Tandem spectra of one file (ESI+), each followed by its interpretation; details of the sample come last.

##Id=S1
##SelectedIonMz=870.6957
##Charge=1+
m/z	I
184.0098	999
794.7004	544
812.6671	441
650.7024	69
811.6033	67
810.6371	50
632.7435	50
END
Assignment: Tentative composition C50H97NO8P+. A better scan would help confirm this. Retention time: 1469 s.

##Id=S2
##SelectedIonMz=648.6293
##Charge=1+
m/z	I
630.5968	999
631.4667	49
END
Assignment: Tentative composition C42H82NO3+. A better scan would help confirm this. Retention time: 1472 s.
Annotated peaks: m/z 630.5968 C42H78O3+•

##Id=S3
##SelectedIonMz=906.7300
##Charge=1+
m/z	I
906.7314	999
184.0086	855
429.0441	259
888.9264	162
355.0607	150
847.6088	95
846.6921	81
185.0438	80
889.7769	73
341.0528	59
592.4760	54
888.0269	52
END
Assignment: Tentative composition C54H101NO7P+. A better scan would help confirm this. Retention time: 1479 s.

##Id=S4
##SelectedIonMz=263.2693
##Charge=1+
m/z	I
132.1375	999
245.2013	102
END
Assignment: Tentative composition C14H35N2O2+. A better scan would help confirm this. Retention time: 1480 s.
Annotated peaks: m/z 132.1375 C7H18NO+ loss of C7H17NO

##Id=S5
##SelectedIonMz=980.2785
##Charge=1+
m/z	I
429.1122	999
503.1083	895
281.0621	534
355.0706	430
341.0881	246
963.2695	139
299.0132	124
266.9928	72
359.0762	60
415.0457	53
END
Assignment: Reads as siloxane background ion. A better scan would help confirm this. Retention time: 1482 s.

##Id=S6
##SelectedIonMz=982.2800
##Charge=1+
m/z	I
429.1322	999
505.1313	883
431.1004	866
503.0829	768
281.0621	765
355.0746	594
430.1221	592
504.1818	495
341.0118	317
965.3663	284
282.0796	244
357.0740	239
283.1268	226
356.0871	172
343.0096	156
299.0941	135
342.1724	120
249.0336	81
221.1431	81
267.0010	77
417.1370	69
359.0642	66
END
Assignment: Tentative composition C43H52NO25+. A better scan would help confirm this. Retention time: 1482 s.
Annotated peaks: m/z 505.1313 C34H19NO4+•; m/z 504.1818 C32H26NO5+; m/z 503.0829 C23H19O13+; m/z 431.1004 C24H17NO7+•; m/z 429.1322 C26H21O6+; m/z 299.0941 C20H13NO2+•

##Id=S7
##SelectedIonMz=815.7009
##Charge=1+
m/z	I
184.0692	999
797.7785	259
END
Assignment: Ion formula C47H96N2O6P+; adduct and structure open. Retention time: 1486 s.

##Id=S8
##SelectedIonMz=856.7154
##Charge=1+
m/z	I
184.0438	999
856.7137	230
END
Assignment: Ion formula C50H99NO7P+; adduct and structure open. A better scan would help confirm this. Retention time: 1487 s.

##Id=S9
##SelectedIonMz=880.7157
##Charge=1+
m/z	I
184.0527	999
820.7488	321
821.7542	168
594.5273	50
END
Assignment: Tentatively the lipid PC O-44:4 (C52H98NO7P, [M+H]+). A better scan would help confirm this. Retention time: 1493 s.

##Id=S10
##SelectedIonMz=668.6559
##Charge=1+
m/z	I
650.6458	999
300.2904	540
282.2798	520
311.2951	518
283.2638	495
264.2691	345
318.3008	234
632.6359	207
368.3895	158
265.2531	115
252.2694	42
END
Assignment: Probably Cer 42:0;O3, C42H85NO4, as [M+H]+. Retention time: 1496 s.
Annotated peaks: m/z 650.6458 C42H84NO3+ loss of H2O; m/z 632.6359 C42H82NO2+ loss of 2 H2O; m/z 368.3895 C24H50NO+; m/z 318.3008 C18H40NO3+; m/z 311.2951 C20H39O2+; m/z 300.2904 C18H38NO2+; m/z 283.2638 C18H35O2+; m/z 282.2798 C18H36NO+; m/z 265.2531 C18H33O+; m/z 264.2691 C18H34N+; m/z 252.2694 C17H34N+

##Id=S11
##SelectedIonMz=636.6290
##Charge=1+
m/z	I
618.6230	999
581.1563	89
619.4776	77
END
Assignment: Reads as inorganic or metal-containing ion. A better scan would help confirm this. Retention time: 1500 s.

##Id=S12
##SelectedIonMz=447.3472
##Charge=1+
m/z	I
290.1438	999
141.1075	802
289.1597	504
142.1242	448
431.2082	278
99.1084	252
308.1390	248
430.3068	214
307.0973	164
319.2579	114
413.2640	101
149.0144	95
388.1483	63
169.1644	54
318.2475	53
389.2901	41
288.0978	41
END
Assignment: Tentative composition C28H47O4+. A better scan would help confirm this. Much of the strong signal is not assigned to this ion. Retention time: 1504 s.

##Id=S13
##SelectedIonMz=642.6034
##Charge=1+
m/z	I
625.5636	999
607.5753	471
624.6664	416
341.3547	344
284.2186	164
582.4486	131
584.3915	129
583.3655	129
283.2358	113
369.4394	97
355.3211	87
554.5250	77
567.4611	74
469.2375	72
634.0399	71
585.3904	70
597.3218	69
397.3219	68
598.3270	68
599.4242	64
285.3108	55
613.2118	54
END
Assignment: Tentative composition C39H80NO5+. Retention time: 1511 s.

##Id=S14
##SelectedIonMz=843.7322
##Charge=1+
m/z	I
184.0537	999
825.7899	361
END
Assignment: Tentative composition C49H100N2O6P+. A better scan would help confirm this. Retention time: 1514 s.

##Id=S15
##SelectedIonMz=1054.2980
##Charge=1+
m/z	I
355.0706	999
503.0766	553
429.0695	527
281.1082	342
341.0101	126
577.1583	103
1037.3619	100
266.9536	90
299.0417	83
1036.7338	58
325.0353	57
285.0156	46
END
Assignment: Reads as siloxane background ion. A better scan would help confirm this. Retention time: 1516 s.

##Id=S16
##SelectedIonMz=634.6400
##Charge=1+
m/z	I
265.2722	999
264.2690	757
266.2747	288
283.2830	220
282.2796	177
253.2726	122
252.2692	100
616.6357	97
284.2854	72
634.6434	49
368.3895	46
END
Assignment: Tentative composition C42H82NO2+. The selected precursor is its M+2 isotope peak. Retention time: 1523 s.

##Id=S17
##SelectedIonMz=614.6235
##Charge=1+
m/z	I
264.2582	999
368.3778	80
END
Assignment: Tentative composition C42H80NO+. This ion alone may not settle the call. Much of the strong signal is not assigned to this ion. Retention time: 1525 s.

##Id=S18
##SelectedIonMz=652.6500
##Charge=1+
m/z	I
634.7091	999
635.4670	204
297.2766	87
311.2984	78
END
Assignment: Tentative composition C42H84NO3+. The selected precursor is its M+2 isotope peak. Retention time: 1525 s.

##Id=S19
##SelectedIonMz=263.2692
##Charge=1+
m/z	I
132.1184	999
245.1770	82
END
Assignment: Tentative composition C14H35N2O2+. A better scan would help confirm this. Much of the strong signal is not assigned to this ion. Retention time: 1526 s.

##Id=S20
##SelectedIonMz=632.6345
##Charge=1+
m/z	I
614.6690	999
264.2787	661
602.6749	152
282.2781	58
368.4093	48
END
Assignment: Tentative composition C42H82NO2+. A better scan would help confirm this. Much of the strong signal is not assigned to this ion. Retention time: 1528 s.

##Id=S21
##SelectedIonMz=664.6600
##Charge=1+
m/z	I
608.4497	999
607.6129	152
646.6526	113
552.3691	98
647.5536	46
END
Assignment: Tentative composition C43H86NO3+. A better scan would help confirm this. Much of the strong signal is not assigned to this ion. Retention time: 1537 s.

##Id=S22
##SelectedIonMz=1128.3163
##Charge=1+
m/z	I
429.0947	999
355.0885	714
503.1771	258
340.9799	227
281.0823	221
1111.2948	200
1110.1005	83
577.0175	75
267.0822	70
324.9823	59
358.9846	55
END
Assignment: Reads as siloxane background ion. A better scan would help confirm this. Retention time: 1542 s.

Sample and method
Sample origin: Homo sapiens
MS platform: LTQ Velos ETD
Study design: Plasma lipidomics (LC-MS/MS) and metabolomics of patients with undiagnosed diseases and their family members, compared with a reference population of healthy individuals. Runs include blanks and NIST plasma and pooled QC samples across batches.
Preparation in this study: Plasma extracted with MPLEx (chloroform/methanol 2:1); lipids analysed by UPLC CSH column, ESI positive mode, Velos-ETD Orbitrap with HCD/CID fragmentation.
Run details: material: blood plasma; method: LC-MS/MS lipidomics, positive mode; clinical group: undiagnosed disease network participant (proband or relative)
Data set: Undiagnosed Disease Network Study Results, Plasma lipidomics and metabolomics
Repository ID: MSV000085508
